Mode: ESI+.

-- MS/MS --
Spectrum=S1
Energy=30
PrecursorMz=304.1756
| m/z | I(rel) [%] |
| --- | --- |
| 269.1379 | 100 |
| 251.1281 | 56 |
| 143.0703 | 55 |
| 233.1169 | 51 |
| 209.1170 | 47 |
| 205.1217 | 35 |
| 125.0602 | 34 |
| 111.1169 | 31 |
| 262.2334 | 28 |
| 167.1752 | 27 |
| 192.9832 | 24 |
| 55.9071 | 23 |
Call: Ion formula probably C14H26NO6+. Estimated probability 0.83. RT 10.2 min.
Peak formulas, by exact mass: 111.1169 C8H15+ (loss of C6H11NO6); 125.0602 C7H9O2+ (loss of C7H17NO4); 143.0703 C7H11O3+ (loss of C7H15NO3); 205.1217 C13H17O2+ (loss of CH9NO4); 209.1170 C12H17O3+ (loss of C2H9NO3); 233.1169 C14H17O3+ (loss of H9NO3); 251.1281 C14H19O4+ (loss of 2 H2O + NH3); 269.1379 C14H21O5+ (loss of H2O + NH3)

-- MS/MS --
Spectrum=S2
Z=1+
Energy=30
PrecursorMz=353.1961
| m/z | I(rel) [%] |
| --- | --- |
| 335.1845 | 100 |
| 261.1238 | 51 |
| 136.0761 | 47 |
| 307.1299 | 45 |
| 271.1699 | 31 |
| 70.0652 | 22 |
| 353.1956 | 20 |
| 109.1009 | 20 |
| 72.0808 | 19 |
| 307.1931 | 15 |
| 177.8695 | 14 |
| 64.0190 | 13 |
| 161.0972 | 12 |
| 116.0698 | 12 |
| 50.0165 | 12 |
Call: Neutral losses: H2O to 335.1845. By mass alone: 136.0761 C8H10NO+, 109.1009 C8H13+, 72.0808 C4H10N+, 70.0652 C4H8N+. Commonly read as 136.0761 (tyrosine immonium), 70.0652 (proline immonium), though other structures fit. RT 10.2 min.

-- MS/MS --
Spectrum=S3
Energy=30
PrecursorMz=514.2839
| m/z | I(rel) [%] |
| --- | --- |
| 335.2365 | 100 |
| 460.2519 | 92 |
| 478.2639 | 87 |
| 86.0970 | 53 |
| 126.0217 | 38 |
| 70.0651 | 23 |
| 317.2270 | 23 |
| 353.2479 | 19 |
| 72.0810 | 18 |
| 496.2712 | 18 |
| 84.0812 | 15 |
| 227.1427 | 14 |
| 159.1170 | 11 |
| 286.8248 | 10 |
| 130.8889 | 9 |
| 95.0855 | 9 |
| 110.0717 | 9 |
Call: Tentatively 7-oxo-taurodeoxycholate, CC(CCC(=O)NCCS(=O)(=O)O)C1CCC2C3C(=O)CC4CC(O)CCC4(C)C3CC(O)C12C or a related isomer (C26H43NO7S, [M+H]+). Estimated probability 0.51. RT 10.2 min.
Peak formulas, by exact mass: 70.0651 C4H8N+; 72.0810 C4H10N+; 84.0812 C5H10N+; 86.0970 C5H12N+; 95.0855 C7H11+; 126.0217 C2H8NO3S+; 159.1170 C12H15+; 227.1427 C16H19O+; 317.2270 C24H29+ (loss of C2H15NO7S); 335.2365 C24H31O+ (loss of C2H13NO6S); 353.2479 C24H33O2+ (loss of C2H11NO5S); 460.2519 C26H38NO4S+ (loss of 3 H2O); 478.2639 C26H40NO5S+ (loss of 2 H2O)
Structure candidates for C26H43NO7S [M+H]+, most likely first: 7-oxo-taurodeoxycholate, CC(CCC(=O)NCCS(=O)(=O)O)C1CCC2C3C(=O)CC4CC(O)CCC4(C)C3CC(O)C12C, p=0.18; CC(CCC(=O)NCCS(=O)(=O)O)C1CCC2C3C(=O)C(O)C4CC(O)CCC4(C)C3CCC12C (in silico), p=0.06; not listed, p=0.76

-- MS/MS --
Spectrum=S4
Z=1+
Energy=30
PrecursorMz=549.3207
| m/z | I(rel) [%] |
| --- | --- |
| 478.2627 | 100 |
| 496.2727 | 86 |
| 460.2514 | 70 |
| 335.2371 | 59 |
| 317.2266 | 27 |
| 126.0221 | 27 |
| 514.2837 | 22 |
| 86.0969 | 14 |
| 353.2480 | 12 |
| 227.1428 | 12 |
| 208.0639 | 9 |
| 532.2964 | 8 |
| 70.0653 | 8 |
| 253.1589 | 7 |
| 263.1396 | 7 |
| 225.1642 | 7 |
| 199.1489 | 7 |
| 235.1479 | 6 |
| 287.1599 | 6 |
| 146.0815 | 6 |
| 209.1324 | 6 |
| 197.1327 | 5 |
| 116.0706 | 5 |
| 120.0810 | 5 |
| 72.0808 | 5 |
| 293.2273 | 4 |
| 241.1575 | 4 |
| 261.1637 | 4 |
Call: Ion formula probably C26H49N2O8S+. A better scan would help confirm this. Estimated probability 0.76. RT 10.2 min.
Peak formulas, by exact mass: 70.0653 C4H8N+; 72.0808 C4H10N+; 86.0969 C5H12N+; 116.0706 C5H10NO2+; 120.0810 C8H10N+; 126.0221 C2H8NO3S+; 146.0815 C6H12NO3+; 197.1327 C15H17+; 199.1489 C15H19+; 208.0639 C7H14NO4S+; 225.1642 C17H21+; 227.1428 C16H19O+; 263.1396 C14H19N2O3+; 287.1599 C13H23N2O5+; 293.2273 C22H29+; 317.2266 C16H33N2O2S+; 460.2514 C26H38NO4S+ (loss of H11NO4); 478.2627 C26H40NO5S+ (loss of H9NO3); 496.2727 C26H42NO6S+ (loss of 2 H2O + NH3); 514.2837 C26H44NO7S+ (loss of H2O + NH3)

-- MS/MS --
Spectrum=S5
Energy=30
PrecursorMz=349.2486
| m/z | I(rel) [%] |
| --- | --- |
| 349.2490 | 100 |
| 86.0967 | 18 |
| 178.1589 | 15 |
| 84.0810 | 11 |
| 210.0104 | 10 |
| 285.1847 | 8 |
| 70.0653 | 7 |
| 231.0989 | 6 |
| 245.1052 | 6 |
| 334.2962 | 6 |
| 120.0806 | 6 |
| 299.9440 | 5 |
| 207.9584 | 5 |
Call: Ion formula probably C20H33N2O3+. Estimated probability 0.72. RT 10.2 min.
Peak formulas, by exact mass: 70.0653 C4H8N+; 84.0810 C5H10N+; 86.0967 C5H12N+; 120.0806 C8H10N+; 178.1589 C12H20N+ (loss of C8H13NO3); 285.1847 C19H25O2+ (loss of CH8N2O); 349.2490 precursor

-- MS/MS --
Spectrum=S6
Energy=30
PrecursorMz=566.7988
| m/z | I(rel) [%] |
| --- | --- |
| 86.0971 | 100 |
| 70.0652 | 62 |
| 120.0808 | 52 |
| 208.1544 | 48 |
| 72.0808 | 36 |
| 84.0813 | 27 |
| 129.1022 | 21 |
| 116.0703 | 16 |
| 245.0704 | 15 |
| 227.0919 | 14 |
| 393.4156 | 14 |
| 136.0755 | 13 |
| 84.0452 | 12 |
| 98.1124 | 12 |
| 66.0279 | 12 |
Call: By mass alone: 136.0755 C8H10NO+, 129.1022 C6H13N2O+, 120.0808 C8H10N+, 116.0703 C5H10NO2+, 84.0813 C5H10N+, 72.0808 C4H10N+, 70.0652 C4H8N+. Commonly read as 120.0808 (phenylalanine immonium), 84.0813 (lysine or pipecolate immonium), 70.0652 (proline immonium), though other structures fit. RT 10.3 min.

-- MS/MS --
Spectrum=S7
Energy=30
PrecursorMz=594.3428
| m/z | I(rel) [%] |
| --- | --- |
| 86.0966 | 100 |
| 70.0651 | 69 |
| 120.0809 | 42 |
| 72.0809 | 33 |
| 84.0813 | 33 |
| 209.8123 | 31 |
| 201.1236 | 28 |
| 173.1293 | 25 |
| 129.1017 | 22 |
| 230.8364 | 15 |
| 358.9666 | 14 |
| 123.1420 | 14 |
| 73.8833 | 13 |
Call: By mass alone: 120.0809 C8H10N+, 86.0966 C5H12N+, 84.0813 C5H10N+, 72.0809 C4H10N+, 70.0651 C4H8N+. Commonly read as 120.0809 (phenylalanine immonium), 86.0966 (leucine or isoleucine immonium), 84.0813 (lysine or pipecolate immonium), though other structures fit. RT 10.3 min.

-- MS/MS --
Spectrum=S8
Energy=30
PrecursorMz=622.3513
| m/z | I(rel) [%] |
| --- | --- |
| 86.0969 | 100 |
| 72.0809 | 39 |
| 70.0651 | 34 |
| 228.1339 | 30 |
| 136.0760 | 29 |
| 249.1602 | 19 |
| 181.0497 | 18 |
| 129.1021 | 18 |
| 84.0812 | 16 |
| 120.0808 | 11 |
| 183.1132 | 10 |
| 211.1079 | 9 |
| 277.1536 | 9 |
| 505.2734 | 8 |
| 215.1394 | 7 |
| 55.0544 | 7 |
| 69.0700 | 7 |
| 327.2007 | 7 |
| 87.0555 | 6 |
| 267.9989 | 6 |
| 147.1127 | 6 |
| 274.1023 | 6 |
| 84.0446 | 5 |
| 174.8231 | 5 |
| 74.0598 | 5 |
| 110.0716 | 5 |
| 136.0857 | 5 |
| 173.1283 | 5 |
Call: By mass alone: 173.1283 C8H17N2O2+, 147.1127 C6H15N2O2+, 136.0760 C8H10NO+, 129.1021 C6H13N2O+, 120.0808 C8H10N+, 110.0716 C5H8N3+, 87.0555 C3H7N2O+, 86.0969 C5H12N+, 84.0812 C5H10N+, 84.0446 C4H6NO+, 74.0598 C3H8NO+, 72.0809 C4H10N+, 70.0651 C4H8N+, 69.0700 C5H9+, 55.0544 C4H7+. Commonly read as 136.0760 (tyrosine immonium), 86.0969 (leucine or isoleucine immonium), 84.0812 (lysine or pipecolate immonium), though other structures fit. RT 10.3 min.

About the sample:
MS platform: Thermo Q Exactive Orbitrap
Run type: pooled QC
Sample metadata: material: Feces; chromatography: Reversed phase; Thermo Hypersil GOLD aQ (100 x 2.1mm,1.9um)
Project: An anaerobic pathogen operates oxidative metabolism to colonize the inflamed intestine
